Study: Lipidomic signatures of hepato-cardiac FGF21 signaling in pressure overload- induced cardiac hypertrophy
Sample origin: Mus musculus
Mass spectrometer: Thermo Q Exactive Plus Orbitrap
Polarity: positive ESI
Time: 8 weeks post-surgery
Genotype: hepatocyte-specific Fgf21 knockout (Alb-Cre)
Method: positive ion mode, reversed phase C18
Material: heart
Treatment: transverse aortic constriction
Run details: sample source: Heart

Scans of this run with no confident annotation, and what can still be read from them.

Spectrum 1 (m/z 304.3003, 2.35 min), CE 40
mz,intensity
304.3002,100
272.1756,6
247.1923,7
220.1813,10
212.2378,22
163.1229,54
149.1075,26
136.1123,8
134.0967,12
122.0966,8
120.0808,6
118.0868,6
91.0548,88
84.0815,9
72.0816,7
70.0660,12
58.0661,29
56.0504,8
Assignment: [M]+ of C21H38N; a weak lead is Benzododecinium, CCCCCCCCCCCC[N+](C)(C)Cc1ccccc1 or something close to it. (p = 0.56).
Chance of each structure for C21H38N [M]+: Benzododecinium, CCCCCCCCCCCC[N+](C)(C)Cc1ccccc1 (0.56); none of these (0.44)
Annotated peaks: m/z 304.3002 C21H38N+ (precursor); m/z 212.2378 C14H30N+ (C7H8 lost); m/z 136.1123 C9H14N+; m/z 91.0548 C7H7+; m/z 84.0815 C5H10N+; m/z 72.0816 C4H10N+; m/z 70.0660 C4H8N+; m/z 58.0661 C3H8N+; m/z 56.0504 C3H6N+

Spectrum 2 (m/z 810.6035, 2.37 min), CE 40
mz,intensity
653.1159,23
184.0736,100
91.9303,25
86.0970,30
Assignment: C46H85NO8P+; most likely C46H84NO8P as [M+H]+. No structure assigned. (p = 0.89).
Annotated peaks: m/z 184.0736 C5H15NO4P+; m/z 86.0970 C5H12N+

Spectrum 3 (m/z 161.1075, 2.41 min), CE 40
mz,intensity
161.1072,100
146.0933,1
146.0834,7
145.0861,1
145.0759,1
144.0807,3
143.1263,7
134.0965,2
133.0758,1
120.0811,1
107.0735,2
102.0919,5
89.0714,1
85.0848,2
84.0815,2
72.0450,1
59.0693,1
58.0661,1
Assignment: Tentative composition C10H13N2+. The call may need more than this one scan.

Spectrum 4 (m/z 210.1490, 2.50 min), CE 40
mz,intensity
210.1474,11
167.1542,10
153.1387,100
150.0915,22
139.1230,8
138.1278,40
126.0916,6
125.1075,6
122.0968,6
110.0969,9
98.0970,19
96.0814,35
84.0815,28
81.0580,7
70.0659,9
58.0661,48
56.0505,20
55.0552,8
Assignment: Tentative composition C12H20NO2+. The call may need more than this one scan. (p = 0.76) The spectrum may be mixed.
Annotated peaks: m/z 150.0915 C9H12NO+ (C3H8O lost); m/z 138.1278 C9H16N+ (C3H4O2 lost); m/z 126.0916 C7H12NO+ (C5H8O lost); m/z 110.0969 C7H12N+; m/z 98.0970 C6H12N+; m/z 96.0814 C6H10N+; m/z 84.0815 C5H10N+; m/z 70.0659 C4H8N+; m/z 58.0661 C3H8N+; m/z 56.0505 C3H6N+; m/z 55.0552 C4H7+

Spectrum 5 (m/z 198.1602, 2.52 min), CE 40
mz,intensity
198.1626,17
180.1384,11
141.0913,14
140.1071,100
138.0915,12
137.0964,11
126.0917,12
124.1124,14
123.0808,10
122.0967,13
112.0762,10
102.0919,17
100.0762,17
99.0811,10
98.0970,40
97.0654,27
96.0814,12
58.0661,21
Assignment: Tentative composition C10H20N3O+. (p = 0.72) The spectrum may be mixed.
Annotated peaks: m/z 198.1626 C10H20N3O+ (precursor); m/z 140.1071 C8H14NO+ (C2H6N2 lost); m/z 138.0915 C8H12NO+ (C2H8N2 lost); m/z 137.0964 C9H13O+ (CH7N3 lost); m/z 126.0917 C7H12NO+ (C3H8N2 lost); m/z 124.1124 C8H14N+ (C2H6N2O lost); m/z 123.0808 C8H11O+ (C2H9N3 lost); m/z 112.0762 C6H10NO+ (C4H10N2 lost); m/z 102.0919 C5H12NO+ (C5H8N2 lost); m/z 100.0762 C5H10NO+ (C5H10N2 lost); m/z 99.0811 C6H11O+ (C4H9N3 lost); m/z 98.0970 C6H12N+; m/z 97.0654 C6H9O+; m/z 96.0814 C6H10N+; m/z 58.0661 C3H8N+

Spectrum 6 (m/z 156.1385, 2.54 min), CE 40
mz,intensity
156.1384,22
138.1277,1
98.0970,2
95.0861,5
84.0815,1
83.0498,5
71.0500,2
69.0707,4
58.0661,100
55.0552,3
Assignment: Likely Triacetonamine, CC1(C)CC(=O)CC(C)(C)N1 (C9H17NO, [M+H]+). Likely class: Piperidines. (p = 0.85).
Chance of each structure for C9H17NO [M+H]+: Triacetonamine, CC1(C)CC(=O)CC(C)(C)N1 (0.85); none of these (0.15)
Annotated peaks: m/z 156.1384 C9H18NO+ (precursor); m/z 95.0861 C7H11+ (C2H7NO lost); m/z 83.0498 C5H7O+ (C4H11N lost); m/z 58.0661 C3H8N+ (C6H10O lost)

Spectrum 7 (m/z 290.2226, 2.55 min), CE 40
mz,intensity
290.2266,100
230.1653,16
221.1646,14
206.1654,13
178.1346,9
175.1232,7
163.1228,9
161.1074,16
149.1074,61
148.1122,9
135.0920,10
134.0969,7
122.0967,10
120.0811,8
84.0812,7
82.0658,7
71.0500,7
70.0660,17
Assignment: By mass alone: 148.1122 C10H14N+, 84.0812 C5H10N+, 82.0658 C5H8N+, 71.0500 C4H7O+, 70.0660 C4H8N+. No confident formula. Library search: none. The spectrum may be mixed.

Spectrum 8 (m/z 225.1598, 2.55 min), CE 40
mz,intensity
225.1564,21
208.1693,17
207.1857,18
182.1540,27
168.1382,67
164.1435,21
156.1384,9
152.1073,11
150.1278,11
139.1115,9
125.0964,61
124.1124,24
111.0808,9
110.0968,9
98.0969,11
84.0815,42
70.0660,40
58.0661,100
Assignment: Tentative composition C12H21N2O2+. Another ion of the same compound would help confirm this. (p = 0.89) The spectrum may be mixed.
Annotated peaks: m/z 182.1540 C11H20NO+ (HNCO lost); m/z 168.1382 C10H18NO+ (C2H3NO lost); m/z 164.1435 C11H18N+ (CH3NO2 lost); m/z 156.1384 C9H18NO+ (C3H3NO lost); m/z 152.1073 C9H14NO+ (C3H7NO lost); m/z 150.1278 C10H16N+ (C2H5NO2 lost); m/z 125.0964 C8H13O+; m/z 124.1124 C8H14N+; m/z 111.0808 C7H11O+; m/z 110.0968 C7H12N+; m/z 98.0969 C6H12N+; m/z 84.0815 C5H10N+; m/z 70.0660 C4H8N+; m/z 58.0661 C3H8N+

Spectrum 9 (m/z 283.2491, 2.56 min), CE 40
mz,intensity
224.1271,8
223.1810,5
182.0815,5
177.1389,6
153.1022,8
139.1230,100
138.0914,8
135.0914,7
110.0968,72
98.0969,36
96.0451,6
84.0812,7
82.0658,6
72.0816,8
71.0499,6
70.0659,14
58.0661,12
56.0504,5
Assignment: By mass alone: 110.0968 C7H12N+, 98.0969 C6H12N+, 96.0451 C5H6NO+, 84.0812 C5H10N+, 82.0658 C5H8N+, 72.0816 C4H10N+, 71.0499 C4H7O+, 70.0659 C4H8N+, 58.0661 C3H8N+, 56.0504 C3H6N+. No confident formula. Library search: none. The spectrum may be mixed.

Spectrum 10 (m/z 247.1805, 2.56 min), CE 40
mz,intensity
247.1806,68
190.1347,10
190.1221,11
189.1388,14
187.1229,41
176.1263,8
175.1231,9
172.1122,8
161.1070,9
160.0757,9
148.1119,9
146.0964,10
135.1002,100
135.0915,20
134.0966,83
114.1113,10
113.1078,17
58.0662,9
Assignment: Tentative composition C15H23N2O+. Another ion of the same compound would help confirm this. The spectrum may be mixed.

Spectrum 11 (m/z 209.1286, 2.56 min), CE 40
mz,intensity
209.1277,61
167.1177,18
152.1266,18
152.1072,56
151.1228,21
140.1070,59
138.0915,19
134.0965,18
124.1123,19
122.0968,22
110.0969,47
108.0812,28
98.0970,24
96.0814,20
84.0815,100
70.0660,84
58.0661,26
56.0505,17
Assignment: Tentative composition C11H17N2O2+. Another ion of the same compound would help confirm this. (p = 0.70) The spectrum may be mixed.
Annotated peaks: m/z 209.1277 C11H17N2O2+ (precursor); m/z 152.1072 C9H14NO+ (C2H3NO lost); m/z 151.1228 C9H15N2+ (C2H2O2 lost); m/z 140.1070 C8H14NO+ (C3H3NO lost); m/z 138.0915 C8H12NO+ (C3H5NO lost); m/z 124.1123 C8H14N+ (C3H3NO2 lost); m/z 110.0969 C7H12N+ (C4H5NO2 lost); m/z 108.0812 C7H10N+; m/z 98.0970 C6H12N+; m/z 96.0814 C6H10N+; m/z 84.0815 C5H10N+; m/z 70.0660 C4H8N+; m/z 58.0661 C3H8N+; m/z 56.0505 C3H6N+

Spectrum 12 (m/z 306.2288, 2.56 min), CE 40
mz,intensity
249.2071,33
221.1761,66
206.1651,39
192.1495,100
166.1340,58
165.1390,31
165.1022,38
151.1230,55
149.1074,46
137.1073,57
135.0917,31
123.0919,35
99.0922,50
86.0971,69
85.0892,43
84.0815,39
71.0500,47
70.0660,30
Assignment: By mass alone: 165.1390 C10H17N2+, 123.0919 C7H11N2+, 99.0922 C5H11N2+, 86.0971 C5H12N+, 84.0815 C5H10N+, 71.0500 C4H7O+, 70.0660 C4H8N+. No confident formula. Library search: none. The spectrum may be mixed.

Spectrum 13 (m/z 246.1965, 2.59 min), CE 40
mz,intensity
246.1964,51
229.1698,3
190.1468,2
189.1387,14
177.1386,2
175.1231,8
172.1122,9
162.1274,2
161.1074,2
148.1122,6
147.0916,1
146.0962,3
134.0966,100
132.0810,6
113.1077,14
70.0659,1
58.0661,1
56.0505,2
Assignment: Ranked ion formulas (unconfirmed): C15H24N3+ (56% of fragment height). If right, neutral C15H23N3, [M+H]+. Assuming C15H24N3+: peaks explained: 189.1387 C12H17N2+, 175.1231 C11H15N2+, 172.1122 C12H14N+, 148.1122 C10H14N+, 132.0810 C9H10N+, 113.1077 C6H13N2+. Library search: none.

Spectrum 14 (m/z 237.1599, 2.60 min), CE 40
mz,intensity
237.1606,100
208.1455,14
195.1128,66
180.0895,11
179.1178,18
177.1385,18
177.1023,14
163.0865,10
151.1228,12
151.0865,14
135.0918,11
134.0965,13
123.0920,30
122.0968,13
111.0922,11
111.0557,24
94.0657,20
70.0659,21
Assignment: The ion is C13H21N2O2+. Another ion of the same compound would help confirm this. (p = 0.92) The spectrum may be mixed.
Annotated peaks: m/z 237.1606 C13H21N2O2+ (precursor); m/z 180.0895 C9H12N2O2+•; m/z 177.1023 C10H13N2O+ (C3H8O lost); m/z 163.0865 C9H11N2O+ (C4H10O lost); m/z 151.1228 C9H15N2+ (C4H6O2 lost); m/z 151.0865 C8H11N2O+ (C5H10O lost); m/z 123.0920 C7H11N2+; m/z 111.0922 C6H11N2+; m/z 111.0557 C5H7N2O+; m/z 94.0657 C6H8N+; m/z 70.0659 C4H8N+

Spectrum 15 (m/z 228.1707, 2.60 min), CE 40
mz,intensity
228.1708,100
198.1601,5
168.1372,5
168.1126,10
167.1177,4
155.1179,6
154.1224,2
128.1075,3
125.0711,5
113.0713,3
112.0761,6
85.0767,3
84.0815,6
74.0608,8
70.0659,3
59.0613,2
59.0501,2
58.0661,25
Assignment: Tentative composition C11H22N3O2+. Another ion of the same compound would help confirm this. (p = 0.82).
Annotated peaks: m/z 228.1708 C11H22N3O2+ (precursor); m/z 155.1179 C8H15N2O+ (C3H7NO lost); m/z 128.1075 C7H14NO+; m/z 125.0711 C6H9N2O+; m/z 113.0713 C5H9N2O+; m/z 112.0761 C6H10NO+; m/z 85.0767 C4H9N2+; m/z 84.0815 C5H10N+; m/z 74.0608 C3H8NO+; m/z 70.0659 C4H8N+; m/z 59.0613 C2H7N2+; m/z 59.0501 C3H7O+; m/z 58.0661 C3H8N+

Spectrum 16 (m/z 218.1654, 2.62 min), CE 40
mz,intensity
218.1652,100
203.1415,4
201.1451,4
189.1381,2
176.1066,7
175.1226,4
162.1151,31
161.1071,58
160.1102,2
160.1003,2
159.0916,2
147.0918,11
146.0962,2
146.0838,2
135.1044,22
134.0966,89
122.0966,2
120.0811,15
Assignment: Tentative composition C13H20N3+. (p = 0.54).
Annotated peaks: m/z 218.1652 C13H20N3+ (precursor); m/z 162.1151 C10H14N2+•; m/z 147.0918 C9H11N2+ (C4H9N lost)

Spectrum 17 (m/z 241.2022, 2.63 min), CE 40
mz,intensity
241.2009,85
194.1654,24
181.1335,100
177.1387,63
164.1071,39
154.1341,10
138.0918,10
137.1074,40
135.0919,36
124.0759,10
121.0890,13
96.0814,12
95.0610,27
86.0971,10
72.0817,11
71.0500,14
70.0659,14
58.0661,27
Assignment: By mass alone: 154.1341 C8H16N3+, 137.1074 C8H13N2+, 96.0814 C6H10N+, 95.0610 C5H7N2+, 86.0971 C5H12N+, 72.0817 C4H10N+, 70.0659 C4H8N+, 58.0661 C3H8N+. No confident formula. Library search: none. The spectrum may be mixed.

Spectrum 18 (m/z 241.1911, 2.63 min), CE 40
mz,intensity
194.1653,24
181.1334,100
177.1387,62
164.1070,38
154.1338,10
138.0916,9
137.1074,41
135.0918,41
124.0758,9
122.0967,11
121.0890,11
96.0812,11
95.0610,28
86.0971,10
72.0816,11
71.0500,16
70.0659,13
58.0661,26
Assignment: By mass alone: 137.1074 C8H13N2+, 96.0812 C6H10N+, 95.0610 C5H7N2+, 86.0971 C5H12N+, 72.0816 C4H10N+, 71.0500 C4H7O+, 70.0659 C4H8N+, 58.0661 C3H8N+. No confident formula. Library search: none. The spectrum may be mixed.

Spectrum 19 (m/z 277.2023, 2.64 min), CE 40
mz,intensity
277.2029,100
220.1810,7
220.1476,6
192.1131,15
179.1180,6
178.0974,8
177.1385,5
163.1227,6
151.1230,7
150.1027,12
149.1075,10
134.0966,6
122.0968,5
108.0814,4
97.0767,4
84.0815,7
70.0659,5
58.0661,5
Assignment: By mass alone: 150.1027 C8H12N3+, 149.1075 C9H13N2+, 108.0814 C7H10N+, 97.0767 C5H9N2+, 84.0815 C5H10N+, 70.0659 C4H8N+, 58.0661 C3H8N+. No confident formula. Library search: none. The spectrum may be mixed.

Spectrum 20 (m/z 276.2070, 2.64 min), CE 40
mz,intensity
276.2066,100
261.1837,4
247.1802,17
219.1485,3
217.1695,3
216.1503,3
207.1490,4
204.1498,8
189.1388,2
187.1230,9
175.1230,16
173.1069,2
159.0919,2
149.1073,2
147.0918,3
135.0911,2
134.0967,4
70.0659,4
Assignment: By mass alone: 159.0919 C10H11N2+, 147.0918 C9H11N2+, 70.0659 C4H8N+. No confident formula. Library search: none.

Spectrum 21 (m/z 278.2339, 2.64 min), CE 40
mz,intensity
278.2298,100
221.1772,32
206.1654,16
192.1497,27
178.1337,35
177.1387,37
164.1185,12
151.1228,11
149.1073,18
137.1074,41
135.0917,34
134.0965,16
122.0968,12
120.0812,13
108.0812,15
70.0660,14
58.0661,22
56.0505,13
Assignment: By mass alone: 164.1185 C9H14N3+, 137.1074 C8H13N2+, 70.0660 C4H8N+, 58.0661 C3H8N+. No confident formula. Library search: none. The spectrum may be mixed.

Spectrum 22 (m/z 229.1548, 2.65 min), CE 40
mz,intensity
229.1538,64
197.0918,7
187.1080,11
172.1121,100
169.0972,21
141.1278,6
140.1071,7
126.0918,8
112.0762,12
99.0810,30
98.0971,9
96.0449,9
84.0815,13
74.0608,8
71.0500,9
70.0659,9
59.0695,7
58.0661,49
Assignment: The ion is C11H21N2O3+. Another ion of the same compound would help confirm this. (p = 0.94) The spectrum may be mixed.
Annotated peaks: m/z 229.1538 C11H21N2O3+ (precursor); m/z 187.1080 C8H15N2O3+ (C3H6 lost); m/z 169.0972 C8H13N2O2+ (C3H8O lost); m/z 141.1278 C9H17O+ (C2H4N2O2 lost); m/z 140.1071 C8H14NO+ (C3H7NO2 lost); m/z 126.0918 C7H12NO+; m/z 112.0762 C6H10NO+; m/z 99.0810 C6H11O+; m/z 98.0971 C6H12N+; m/z 96.0449 C5H6NO+; m/z 84.0815 C5H10N+; m/z 74.0608 C3H8NO+; m/z 71.0500 C4H7O+; m/z 70.0659 C4H8N+; m/z 58.0661 C3H8N+

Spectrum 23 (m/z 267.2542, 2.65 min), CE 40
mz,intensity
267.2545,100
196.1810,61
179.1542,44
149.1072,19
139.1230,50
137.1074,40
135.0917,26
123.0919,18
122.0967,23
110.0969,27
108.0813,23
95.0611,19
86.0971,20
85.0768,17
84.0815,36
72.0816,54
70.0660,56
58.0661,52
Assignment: By mass alone: 139.1230 C8H15N2+, 137.1074 C8H13N2+, 123.0919 C7H11N2+, 110.0969 C7H12N+, 108.0813 C7H10N+, 95.0611 C5H7N2+, 86.0971 C5H12N+, 85.0768 C4H9N2+, 84.0815 C5H10N+, 72.0816 C4H10N+, 70.0660 C4H8N+, 58.0661 C3H8N+. No confident formula. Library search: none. The spectrum may be mixed.

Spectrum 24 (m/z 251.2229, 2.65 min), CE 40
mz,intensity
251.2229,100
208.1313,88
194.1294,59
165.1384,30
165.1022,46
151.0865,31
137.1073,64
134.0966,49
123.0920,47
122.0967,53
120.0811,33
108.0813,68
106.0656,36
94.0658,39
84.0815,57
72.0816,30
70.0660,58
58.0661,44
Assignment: Tentative composition C14H27N4+. Another ion of the same compound would help confirm this. (p = 0.88) The spectrum may be mixed.
Annotated peaks: m/z 251.2229 C14H27N4+ (precursor); m/z 137.1073 C8H13N2+; m/z 123.0920 C7H11N2+; m/z 108.0813 C7H10N+; m/z 106.0656 C7H8N+; m/z 94.0658 C6H8N+; m/z 84.0815 C5H10N+; m/z 72.0816 C4H10N+; m/z 70.0660 C4H8N+; m/z 58.0661 C3H8N+

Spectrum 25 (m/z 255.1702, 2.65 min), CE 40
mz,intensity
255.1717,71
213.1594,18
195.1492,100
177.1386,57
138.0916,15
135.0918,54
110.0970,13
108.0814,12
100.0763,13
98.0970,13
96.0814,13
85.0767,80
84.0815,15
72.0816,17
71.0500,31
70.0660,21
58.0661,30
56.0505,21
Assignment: Precursor loses C2H4O2 to 195.1492. By mass alone: 110.0970 C7H12N+, 108.0814 C7H10N+, 100.0763 C5H10NO+, 98.0970 C6H12N+, 96.0814 C6H10N+, 85.0767 C4H9N2+, 84.0815 C5H10N+, 72.0816 C4H10N+, 71.0500 C4H7O+, 70.0660 C4H8N+, 58.0661 C3H8N+, 56.0505 C3H6N+. No confident formula. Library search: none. The spectrum may be mixed.
